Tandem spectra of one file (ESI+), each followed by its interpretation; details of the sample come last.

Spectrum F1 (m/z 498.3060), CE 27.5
91.0540 50 C7H7+
95.0851 45 C7H11+
131.0853 93 C10H11+
145.1006 44 C11H13+
157.1010 37 C12H13+
225.1632 37 C17H21+
243.1737 68 C17H23O+
283.2053 57
301.2152 44 C20H29O2+ loss of C6H15NO6
319.2267 100 C20H31O3+ loss of C6H13NO5
Identity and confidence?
Tentative composition C26H44NO8+.

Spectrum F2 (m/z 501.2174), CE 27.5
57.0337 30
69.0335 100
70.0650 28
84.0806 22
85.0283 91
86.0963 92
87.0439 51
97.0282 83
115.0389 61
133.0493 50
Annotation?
Fragments with one fitting formula: 133.0493 C5H9O4+, 115.0389 C5H7O3+, 97.0282 C5H5O2+, 87.0439 C4H7O2+, 86.0963 C5H12N+, 85.0283 C4H5O2+, 84.0806 C5H10N+, 70.0650 C4H8N+, 69.0335 C4H5O+, 57.0337 C3H5O+. Possible markers: 86.0963 (leucine or isoleucine immonium), 84.0806 (lysine or pipecolate immonium), 70.0650 (proline immonium).

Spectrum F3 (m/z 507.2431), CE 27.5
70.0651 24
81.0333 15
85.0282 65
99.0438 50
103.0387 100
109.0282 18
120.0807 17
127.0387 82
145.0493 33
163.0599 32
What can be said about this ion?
Fragments with one fitting formula: 163.0599 C6H11O5+, 145.0493 C6H9O4+, 127.0387 C6H7O3+, 120.0807 C8H10N+, 109.0282 C6H5O2+, 103.0387 C4H7O3+, 99.0438 C5H7O2+, 85.0282 C4H5O2+, 81.0333 C5H5O+, 70.0651 C4H8N+. Possible markers: 163.0599 (hexose oxonium), 120.0807 (phenylalanine immonium), 70.0651 (proline immonium).

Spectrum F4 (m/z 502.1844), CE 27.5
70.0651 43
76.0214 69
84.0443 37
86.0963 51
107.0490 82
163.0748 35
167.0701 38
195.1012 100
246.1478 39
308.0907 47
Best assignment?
Fragments with one fitting formula: 107.0490 C7H7O+, 86.0963 C5H12N+, 84.0443 C4H6NO+, 70.0651 C4H8N+. Possible markers: 86.0963 (leucine or isoleucine immonium), 84.0443 (glutamate or glutamine fragment), 70.0651 (proline immonium). Formula candidates: C21H32N3O9S+ 0.36.

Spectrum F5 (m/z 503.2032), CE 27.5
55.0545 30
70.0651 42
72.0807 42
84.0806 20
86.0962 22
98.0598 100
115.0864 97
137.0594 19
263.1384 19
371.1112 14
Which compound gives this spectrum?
Fragments with one fitting formula: 115.0864 C5H11N2O+, 98.0598 C5H8NO+, 86.0962 C5H12N+, 84.0806 C5H10N+, 72.0807 C4H10N+, 70.0651 C4H8N+, 55.0545 C4H7+. Possible markers: 86.0962 (leucine or isoleucine immonium), 84.0806 (lysine or pipecolate immonium), 70.0651 (proline immonium). Formula candidates: C25H31N2O9+ 0.31; C26H27N6O5+ 0.13.

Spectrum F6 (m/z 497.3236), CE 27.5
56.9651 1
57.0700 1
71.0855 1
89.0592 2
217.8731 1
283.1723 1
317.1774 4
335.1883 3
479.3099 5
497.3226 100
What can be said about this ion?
Fragments with one fitting formula: 89.0592 C4H9O2+, 71.0855 C5H11+, 57.0700 C4H9+. Possible markers: 89.0592 (polyethylene glycol unit).

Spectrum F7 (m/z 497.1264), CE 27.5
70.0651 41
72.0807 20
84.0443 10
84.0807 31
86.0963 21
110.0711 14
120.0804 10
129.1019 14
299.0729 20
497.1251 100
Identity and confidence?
Fragments with one fitting formula: 129.1019 C6H13N2O+, 120.0804 C8H10N+, 110.0711 C5H8N3+, 86.0963 C5H12N+, 84.0807 C5H10N+, 84.0443 C4H6NO+, 72.0807 C4H10N+, 70.0651 C4H8N+. Possible markers: 120.0804 (phenylalanine immonium), 110.0711 (histidine immonium), 86.0963 (leucine or isoleucine immonium).

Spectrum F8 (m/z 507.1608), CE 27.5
84.0442 51 C4H6NO+
123.0438 63 C7H7O2+
130.0496 56 C5H8NO3+
135.0438 15 C8H7O2+
144.0806 17 C10H10N+
147.0762 39 C5H11N2O3+
149.0231 21 C8H5O3+
177.0179 100 C9H5O4+
209.0441 16 C10H9O5+
361.0909 33 C18H17O8+ loss of C5H10N2O3
What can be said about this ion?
Tentative composition C23H27N2O11+.

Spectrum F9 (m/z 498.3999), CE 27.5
57.0701 46 C4H9+
71.0854 19 C5H11+
73.0646 7 C4H9O+
85.1011 20 C6H13+
89.0595 100 C4H9O2+
107.0700 6 C4H11O3+
133.0856 38 C6H13O3+
177.1120 12 C8H17O4+
327.2005 16 C14H31O8+ loss of C11H25N
481.3734 20 C25H53O8+ loss of NH3
What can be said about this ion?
Tentatively CCCCCCCCCCCOCCOCCOCCOCCOCCOCCOCCO or a related isomer (C25H52O8, [M+NH4]+).
Ranked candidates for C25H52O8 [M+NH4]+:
  CCCCCCCCCCOCC(C)OCCOCCOCCOCCOCCOCCO (0.30)
  CCCCCCCCCCCOCCOCCOCCOCCOCCOCCOCCO (0.12)
  none of these (0.58)

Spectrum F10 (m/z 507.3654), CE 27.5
55.0544 2 C4H7+
57.0701 3 C4H9+
77.0828 1
109.1013 3 C8H13+
165.1446 2
195.0987 4 C9H16NaO3+
251.1249 2 C12H20NaO4+
329.8056 2
335.3987 2
507.3646 100 C28H52NaO6+ precursor
What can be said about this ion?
Tentative composition C28H52NaO6+.

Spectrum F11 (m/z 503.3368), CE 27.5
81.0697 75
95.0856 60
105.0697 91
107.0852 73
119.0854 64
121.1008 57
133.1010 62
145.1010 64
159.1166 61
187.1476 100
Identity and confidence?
Fragments with one fitting formula: 159.1166 C12H15+, 145.1010 C11H13+, 133.1010 C10H13+, 121.1008 C9H13+, 119.0854 C9H11+, 107.0852 C8H11+, 105.0697 C8H9+, 95.0856 C7H11+, 81.0697 C6H9+.

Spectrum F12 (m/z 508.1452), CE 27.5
70.0651 12
84.0443 13
123.0438 52 C7H7O2+
130.0496 11
135.0438 11 C8H7O2+
147.0439 12 C9H7O2+
149.0232 19 C8H5O3+
177.0179 100 C9H5O4+
209.0442 18 C10H9O5+
361.0912 28 C18H17O8+ loss of C5H9NO4
Which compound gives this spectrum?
Tentative composition C23H26NO12+.

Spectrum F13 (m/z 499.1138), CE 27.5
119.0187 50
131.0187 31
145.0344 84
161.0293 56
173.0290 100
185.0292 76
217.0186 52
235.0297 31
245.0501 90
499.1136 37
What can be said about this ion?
Formula candidates: C22H24N2NaO8S+ 0.23.

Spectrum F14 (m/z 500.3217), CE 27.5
81.0697 60 C6H9+
85.0283 51 C4H5O2+
91.0540 52 C7H7+
95.0854 49 C7H11+
105.0697 71 C8H9+
117.0697 60 C9H9+
131.0851 59 C10H11+
145.1007 51 C11H13+
227.1787 77 C17H23+
285.2209 100
Identity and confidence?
Ion formula C26H46NO8+; adduct and structure open.

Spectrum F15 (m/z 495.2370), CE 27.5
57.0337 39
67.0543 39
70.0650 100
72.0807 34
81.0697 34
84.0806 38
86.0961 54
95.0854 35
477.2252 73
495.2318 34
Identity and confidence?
Neutral losses: H2O to 477.2252. Fragments with one fitting formula: 95.0854 C7H11+, 86.0961 C5H12N+, 84.0806 C5H10N+, 81.0697 C6H9+, 72.0807 C4H10N+, 70.0650 C4H8N+, 67.0543 C5H7+, 57.0337 C3H5O+. Possible markers: 86.0961 (leucine or isoleucine immonium), 84.0806 (lysine or pipecolate immonium), 70.0650 (proline immonium). Formula candidates: C23H36N4O6P+ 0.27.

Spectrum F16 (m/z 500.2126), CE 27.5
70.0650 5
84.0442 2
122.0359 5
137.0594 100 C8H9O2+
138.0628 2
193.0491 5 C10H9O4+
What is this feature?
Tentatively COc1cc(C(CO)C(O)c2ccc(OC3OC(CO)C(O)C(O)C3O)c(OC)c2)ccc1O or a related isomer (C23H30O11, [M+NH4]+).
Ranked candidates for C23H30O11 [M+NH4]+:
  Hovetrichoside A, COc1cc(C(CO)C(OC2OC(CO)C(O)C(O)C2O)c2ccc(O)c(OC)c2)ccc1O (0.12)
  COc1cc(C(CO)C(O)c2ccc(OC3OC(CO)C(O)C(O)C3O)c(OC)c2)ccc1O (0.11)
  none of these (0.77)

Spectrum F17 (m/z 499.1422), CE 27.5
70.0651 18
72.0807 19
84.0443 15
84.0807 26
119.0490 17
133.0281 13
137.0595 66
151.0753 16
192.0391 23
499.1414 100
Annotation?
Fragments with one fitting formula: 151.0753 C9H11O2+, 84.0807 C5H10N+, 84.0443 C4H6NO+, 72.0807 C4H10N+, 70.0651 C4H8N+. Possible markers: 84.0807 (lysine or pipecolate immonium), 84.0443 (glutamate or glutamine fragment), 70.0651 (proline immonium).

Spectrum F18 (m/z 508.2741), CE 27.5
69.0334 27 C4H5O+
70.0650 20
81.0697 23 C6H9+
85.0282 23 C4H5O2+
86.0962 33
87.0439 18 C4H7O2+
95.0852 58 C7H11+
97.0282 19 C5H5O2+
109.1010 17 C8H13+
197.1532 100 C12H21O2+
Annotation?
Tentative composition C23H42NO11+.

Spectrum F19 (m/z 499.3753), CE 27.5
50.0011 1
60.8878 1
73.0443 1
81.0697 1 C6H9+
119.0924 1
274.3207 1
413.3020 4 C25H42NaO3+ loss of C5H10O
499.3745 100 C30H52NaO4+ precursor
Which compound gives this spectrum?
Tentative composition C30H52NaO4+.

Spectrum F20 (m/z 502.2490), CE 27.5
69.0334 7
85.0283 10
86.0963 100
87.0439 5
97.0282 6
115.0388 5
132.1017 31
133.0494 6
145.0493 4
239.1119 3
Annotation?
Formula candidates: C20H40NO13+ 0.81. Assuming C20H40NO13+: peaks explained: 133.0494 C5H9O4+, 115.0388 C5H7O3+, 97.0282 C5H5O2+, 87.0439 C4H7O2+, 85.0283 C4H5O2+, 69.0334 C4H5O+.

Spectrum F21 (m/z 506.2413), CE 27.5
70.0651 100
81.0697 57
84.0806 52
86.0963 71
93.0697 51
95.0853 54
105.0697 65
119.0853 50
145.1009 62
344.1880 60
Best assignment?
Neutral losses: C6H10O5 to 344.1880. Fragments with one fitting formula: 145.1009 C11H13+, 119.0853 C9H11+, 105.0697 C8H9+, 95.0853 C7H11+, 93.0697 C7H9+, 86.0963 C5H12N+, 84.0806 C5H10N+, 81.0697 C6H9+, 70.0651 C4H8N+. Possible markers: 86.0963 (leucine or isoleucine immonium), 84.0806 (lysine or pipecolate immonium), 70.0651 (proline immonium). Formula candidates: C23H40NO9S+ 0.47.

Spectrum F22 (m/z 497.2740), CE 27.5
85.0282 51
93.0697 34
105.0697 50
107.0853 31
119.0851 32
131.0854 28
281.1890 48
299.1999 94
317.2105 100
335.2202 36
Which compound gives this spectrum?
Neutral losses: C6H10O5 to 335.2202, C6H12O6 to 317.2105. Fragments with one fitting formula: 131.0854 C10H11+, 119.0851 C9H11+, 107.0853 C8H11+, 105.0697 C8H9+, 93.0697 C7H9+, 85.0282 C4H5O2+.

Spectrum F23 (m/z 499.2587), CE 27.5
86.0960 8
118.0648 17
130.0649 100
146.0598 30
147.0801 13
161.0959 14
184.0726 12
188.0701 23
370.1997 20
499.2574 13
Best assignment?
Fragments with one fitting formula: 130.0649 C9H8N+, 118.0648 C8H8N+, 86.0960 C5H12N+. Possible markers: 130.0649 (indole methylene). Formula candidates: C31H35N2O4+ 0.41.

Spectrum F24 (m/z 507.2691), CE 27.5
57.0701 25 C4H9+
71.0854 18 C5H11+
81.0697 9 C6H9+
85.1012 10 C6H13+
95.0853 8 C7H11+
176.9922 23 C3H7NaO5P+
195.0025 38 C3H9NaO6P+
313.2728 28 C19H37O3+ loss of C3H8NaO6P
415.2204 8 C19H37NaO6P+ loss of C3H8O3
507.2683 100 C22H45NaO9P+ precursor
What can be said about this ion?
Likely the lipid LPG 16:0 (C22H45O9P, [M+Na]+).

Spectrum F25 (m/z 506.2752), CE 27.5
70.0651 7 C4H8N+
86.0963 9 C5H12N+
87.0439 17 C4H7O2+
120.0806 7 C8H10N+
195.1377 7 C12H19O2+
240.1738 9 C17H22N+
258.1848 23 C17H24NO+
298.1804 7 C19H24NO2+
344.2214 26 C21H30NO3+ loss of C6H10O5
506.2740 100 C27H40NO8+ precursor
Annotation?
Tentative composition C27H40NO8+.

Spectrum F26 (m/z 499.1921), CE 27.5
69.0334 10 C4H5O+
85.0283 16 C4H5O2+
118.0648 11 C8H8N+
144.0807 18 C10H10N+
146.0599 72 C9H8NO+
188.0703 100 C11H10NO2+
205.0969 29 C11H13N2O2+
230.0809 25 C13H12NO3+
350.1225 13 C17H20NO7+ loss of C5H11NO4
367.1505 20 C17H23N2O7+ loss of C5H8O4
What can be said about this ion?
Tentative composition C22H31N2O11+.

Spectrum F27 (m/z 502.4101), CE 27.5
57.0336 15 C3H5O+
57.0701 55 C4H9+
67.0543 90 C5H7+
71.0853 30 C5H11+
81.0697 41 C6H9+
95.0853 16 C7H11+
109.1011 100 C8H13+
229.1423 51 C12H21O4+
313.2724 38 C19H37O3+ loss of C9H19NO3
467.3708 36 C28H51O5+ loss of H2O + NH3
What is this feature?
Tentative composition C28H56NO6+.

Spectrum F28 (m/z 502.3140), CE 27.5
57.0337 17 C3H5O+
57.0701 53 C4H9+
67.0543 8 C5H7+
69.0698 8 C5H9+
71.0854 33 C5H11+
81.0698 14 C6H9+
83.0854 9 C6H11+
85.1010 17 C6H13+
95.0854 16 C7H11+
313.2730 100 C19H37O3+ loss of C3H12NO6P
Which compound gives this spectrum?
Likely the lipid LPG 16:0 (C22H45O9P, [M+NH4]+).

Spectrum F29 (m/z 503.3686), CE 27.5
57.0701 84 C4H9+
69.0334 55 C4H5O+
71.0854 60 C5H11+
81.0333 100 C5H5O+
85.0282 34 C4H5O2+
95.0853 46 C7H11+
97.0282 73 C5H5O2+
109.0283 45 C6H5O2+
127.0387 39 C6H7O3+
383.2782 85 C22H39O5+ loss of C4H12N2O2
Best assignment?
Likely formula C26H47NO7 ([M+NH4]+, ion C26H51N2O7+).
Ranked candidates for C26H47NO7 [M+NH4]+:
  CCCCCCCCCCCCCCCC(=O)OCC1OC(OC(C)(C)C#N)C(O)C(O)C1O (in silico) (0.14)
  none of these (0.86)

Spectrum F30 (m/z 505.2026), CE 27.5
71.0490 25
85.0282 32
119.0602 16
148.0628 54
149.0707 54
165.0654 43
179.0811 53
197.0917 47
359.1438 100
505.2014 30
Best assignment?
Neutral losses: C6H10O4 to 359.1438. Formula candidates: C21H33N2O12+ 0.76. Assuming C21H33N2O12+: fragments: 359.1438 C15H23N2O8+, 197.0917 C9H13N2O3+, 179.0811 C9H11N2O2+, 165.0654 C8H9N2O2+, 149.0707 C8H9N2O+, 119.0602 C7H7N2+, 85.0282 C4H5O2+, 71.0490 C4H7O+.

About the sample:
Organism listed for the study: Manihot esculenta
Instrument: Q Exactive
Dataset: Reference metabolome of Manihot esculenta, several tissues, redundant spectra removed
